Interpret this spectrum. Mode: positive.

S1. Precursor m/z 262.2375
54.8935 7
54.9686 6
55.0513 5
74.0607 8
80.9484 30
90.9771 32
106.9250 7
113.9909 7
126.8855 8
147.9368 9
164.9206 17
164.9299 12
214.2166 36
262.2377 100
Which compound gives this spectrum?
Best ion formula, uncertain: C14H32NO3+. This scan alone may not settle the call. Eluted at 3.8 min.

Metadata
Mass spectrometer: Q Exactive
Study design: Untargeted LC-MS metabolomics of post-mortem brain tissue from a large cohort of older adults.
Run type: blank
Title: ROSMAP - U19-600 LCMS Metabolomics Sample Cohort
Keywords: brain
MassIVE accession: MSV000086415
